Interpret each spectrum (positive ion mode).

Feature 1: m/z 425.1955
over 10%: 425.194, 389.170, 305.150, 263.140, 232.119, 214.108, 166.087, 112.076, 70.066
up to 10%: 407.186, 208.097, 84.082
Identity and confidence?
Fragments with one fitting formula: 70.066 C4H8N+. Often a marker: 70.066 (proline immonium); isomers are possible. Eluted at 699 s.

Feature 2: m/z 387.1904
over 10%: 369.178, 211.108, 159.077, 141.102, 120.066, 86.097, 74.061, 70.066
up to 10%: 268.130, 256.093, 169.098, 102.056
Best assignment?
Fragments with one fitting formula: 86.097 C5H12N+, 74.061 C3H8NO+, 70.066 C4H8N+. Often a marker: 86.097 (leucine or isoleucine immonium); isomers are possible. Eluted at 699 s.

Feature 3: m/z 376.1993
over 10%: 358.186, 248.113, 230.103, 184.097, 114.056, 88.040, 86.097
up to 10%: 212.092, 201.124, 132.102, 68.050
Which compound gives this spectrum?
Fragments with one fitting formula: 88.040 C3H6NO2+, 86.097 C5H12N+, 68.050 C4H6N+. Eluted at 702 s.

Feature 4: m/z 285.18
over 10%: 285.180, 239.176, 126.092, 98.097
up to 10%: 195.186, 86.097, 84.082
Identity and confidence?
Fragments with one fitting formula: 98.097 C6H12N+, 86.097 C5H12N+, 84.082 C5H10N+. Eluted at 702 s.

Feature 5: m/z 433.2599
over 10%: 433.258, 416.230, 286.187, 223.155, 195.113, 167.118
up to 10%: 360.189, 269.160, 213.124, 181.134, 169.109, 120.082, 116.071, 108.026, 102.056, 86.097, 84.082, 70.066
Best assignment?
Fragments with one fitting formula: 116.071 C5H10NO2+, 102.056 C4H8NO2+, 86.097 C5H12N+, 84.082 C5H10N+, 70.066 C4H8N+. Often a marker: 86.097 (leucine or isoleucine immonium), 70.066 (proline immonium); isomers are possible. Eluted at 703 s.

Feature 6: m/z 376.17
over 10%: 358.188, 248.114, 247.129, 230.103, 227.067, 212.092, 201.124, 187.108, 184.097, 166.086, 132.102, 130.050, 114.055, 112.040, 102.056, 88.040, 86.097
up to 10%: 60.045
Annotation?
Fragments with one fitting formula: 102.056 C4H8NO2+, 88.040 C3H6NO2+, 86.097 C5H12N+, 60.045 C2H6NO+. Often a marker: 86.097 (leucine or isoleucine immonium); isomers are possible. Eluted at 705 s.

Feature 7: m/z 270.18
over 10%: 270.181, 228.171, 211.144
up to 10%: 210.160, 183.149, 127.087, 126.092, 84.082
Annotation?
Fragments with one fitting formula: 84.082 C5H10N+. Eluted at 709 s.

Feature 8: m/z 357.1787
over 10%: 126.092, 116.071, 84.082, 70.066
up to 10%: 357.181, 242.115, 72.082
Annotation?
Fragments with one fitting formula: 116.071 C5H10NO2+, 84.082 C5H10N+, 72.082 C4H10N+, 70.066 C4H8N+. Often a marker: 84.082 (lysine or pipecolate immonium), 70.066 (proline immonium); isomers are possible. Eluted at 709 s.

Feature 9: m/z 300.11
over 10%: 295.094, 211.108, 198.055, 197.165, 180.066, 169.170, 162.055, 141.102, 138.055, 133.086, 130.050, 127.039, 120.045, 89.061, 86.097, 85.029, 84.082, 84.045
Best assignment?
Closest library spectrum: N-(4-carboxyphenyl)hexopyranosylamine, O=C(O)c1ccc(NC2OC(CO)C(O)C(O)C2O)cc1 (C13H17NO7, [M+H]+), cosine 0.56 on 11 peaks; too weak to name it. Fragments with one fitting formula: 89.061 C4H9O2+, 86.097 C5H12N+, 85.029 C4H5O2+, 84.082 C5H10N+, 84.045 C4H6NO+. Often a marker: 89.061 (polyethylene glycol unit), 86.097 (leucine or isoleucine immonium), 84.045 (glutamate or glutamine fragment); isomers are possible. Eluted at 711 s.

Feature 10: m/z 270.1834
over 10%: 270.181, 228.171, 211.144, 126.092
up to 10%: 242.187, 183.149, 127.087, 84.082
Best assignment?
Fragments with one fitting formula: 84.082 C5H10N+. Eluted at 711 s.

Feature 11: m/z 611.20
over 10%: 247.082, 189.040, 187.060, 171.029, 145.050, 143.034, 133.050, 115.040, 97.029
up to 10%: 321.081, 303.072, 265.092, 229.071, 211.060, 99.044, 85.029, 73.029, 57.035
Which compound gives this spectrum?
Fragments with one fitting formula: 85.029 C4H5O2+, 73.029 C3H5O2+, 57.035 C3H5O+. Eluted at 714 s.

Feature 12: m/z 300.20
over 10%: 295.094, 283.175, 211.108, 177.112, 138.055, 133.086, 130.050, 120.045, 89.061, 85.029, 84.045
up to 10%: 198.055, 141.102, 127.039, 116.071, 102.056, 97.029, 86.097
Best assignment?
Fragments with one fitting formula: 116.071 C5H10NO2+, 102.056 C4H8NO2+, 89.061 C4H9O2+, 85.029 C4H5O2+, 84.045 C4H6NO+. Often a marker: 89.061 (polyethylene glycol unit); isomers are possible. Eluted at 715 s.

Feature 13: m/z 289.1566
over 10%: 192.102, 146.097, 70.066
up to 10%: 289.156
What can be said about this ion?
Fragments with one fitting formula: 70.066 C4H8N+. Often a marker: 70.066 (proline immonium); isomers are possible. Eluted at 719 s.

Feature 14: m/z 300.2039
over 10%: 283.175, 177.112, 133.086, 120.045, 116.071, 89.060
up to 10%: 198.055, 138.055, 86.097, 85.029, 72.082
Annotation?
Fragments with one fitting formula: 89.060 C4H9O2+, 85.029 C4H5O2+, 72.082 C4H10N+. Often a marker: 89.060 (polyethylene glycol unit); isomers are possible. Eluted at 720 s.

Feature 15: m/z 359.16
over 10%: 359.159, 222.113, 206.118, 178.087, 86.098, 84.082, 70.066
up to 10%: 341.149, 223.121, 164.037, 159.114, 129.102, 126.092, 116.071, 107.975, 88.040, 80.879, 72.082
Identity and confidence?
Fragments with one fitting formula: 116.071 C5H10NO2+, 88.040 C3H6NO2+, 86.098 C5H12N+, 84.082 C5H10N+, 72.082 C4H10N+, 70.066 C4H8N+. Often a marker: 86.098 (leucine or isoleucine immonium), 84.082 (lysine or pipecolate immonium), 70.066 (proline immonium); isomers are possible. Eluted at 720 s.

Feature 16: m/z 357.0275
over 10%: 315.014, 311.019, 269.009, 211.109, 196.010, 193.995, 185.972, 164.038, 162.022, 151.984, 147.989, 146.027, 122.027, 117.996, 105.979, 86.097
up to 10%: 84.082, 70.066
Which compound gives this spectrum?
Fragments with one fitting formula: 86.097 C5H12N+, 84.082 C5H10N+, 70.066 C4H8N+. Eluted at 723 s.

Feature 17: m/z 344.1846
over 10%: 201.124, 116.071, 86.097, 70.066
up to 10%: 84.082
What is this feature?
Fragments with one fitting formula: 116.071 C5H10NO2+, 86.097 C5H12N+, 70.066 C4H8N+. Often a marker: 86.097 (leucine or isoleucine immonium), 70.066 (proline immonium); isomers are possible. Eluted at 723 s.

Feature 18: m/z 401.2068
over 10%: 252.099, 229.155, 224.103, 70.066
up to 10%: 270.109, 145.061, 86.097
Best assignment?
Fragments with one fitting formula: 86.097 C5H12N+, 70.066 C4H8N+. Often a marker: 70.066 (proline immonium); isomers are possible. Eluted at 724 s.

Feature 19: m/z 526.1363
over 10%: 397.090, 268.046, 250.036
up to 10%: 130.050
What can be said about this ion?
Not annotated. Eluted at 725 s.

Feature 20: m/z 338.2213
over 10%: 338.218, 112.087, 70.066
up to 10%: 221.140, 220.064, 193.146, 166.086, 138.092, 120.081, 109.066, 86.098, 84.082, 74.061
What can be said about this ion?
Fragments with one fitting formula: 86.098 C5H12N+, 84.082 C5H10N+, 70.066 C4H8N+. Often a marker: 70.066 (proline immonium); isomers are possible. Eluted at 726 s.

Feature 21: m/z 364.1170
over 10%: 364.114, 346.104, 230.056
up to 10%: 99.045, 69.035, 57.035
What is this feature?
Fragments with one fitting formula: 57.035 C3H5O+. Eluted at 728 s.

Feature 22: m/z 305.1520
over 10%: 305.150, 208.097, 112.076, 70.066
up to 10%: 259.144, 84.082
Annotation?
Fragments with one fitting formula: 84.082 C5H10N+, 70.066 C4H8N+. Often a marker: 70.066 (proline immonium); isomers are possible. Eluted at 729 s.

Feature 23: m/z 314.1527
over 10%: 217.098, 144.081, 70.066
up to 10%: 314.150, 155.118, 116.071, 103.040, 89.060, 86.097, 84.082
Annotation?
Fragments with one fitting formula: 89.060 C4H9O2+, 84.082 C5H10N+, 70.066 C4H8N+. Often a marker: 70.066 (proline immonium); isomers are possible. Eluted at 730 s.

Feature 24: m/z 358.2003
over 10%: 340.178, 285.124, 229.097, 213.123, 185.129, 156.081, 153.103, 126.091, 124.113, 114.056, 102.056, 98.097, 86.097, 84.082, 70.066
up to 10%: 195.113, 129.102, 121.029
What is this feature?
Fragments with one fitting formula: 102.056 C4H8NO2+, 98.097 C6H12N+, 86.097 C5H12N+, 84.082 C5H10N+, 70.066 C4H8N+. Often a marker: 86.097 (leucine or isoleucine immonium), 84.082 (lysine or pipecolate immonium), 70.066 (proline immonium); isomers are possible. Eluted at 733 s.

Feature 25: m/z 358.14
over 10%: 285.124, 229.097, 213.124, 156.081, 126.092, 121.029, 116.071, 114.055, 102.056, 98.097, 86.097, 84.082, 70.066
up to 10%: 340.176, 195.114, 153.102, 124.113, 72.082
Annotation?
Fragments with one fitting formula: 116.071 C5H10NO2+, 102.056 C4H8NO2+, 98.097 C6H12N+, 86.097 C5H12N+, 84.082 C5H10N+, 72.082 C4H10N+, 70.066 C4H8N+. Often a marker: 86.097 (leucine or isoleucine immonium), 84.082 (lysine or pipecolate immonium), 70.066 (proline immonium); isomers are possible. Eluted at 733 s.

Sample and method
Sample origin: Streptomyces coelicolor
Acquired on: Diones UltiMate 3000
Preparation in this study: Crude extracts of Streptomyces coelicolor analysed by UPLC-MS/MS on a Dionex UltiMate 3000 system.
Dataset: Streptomyces data August 2019
MassIVE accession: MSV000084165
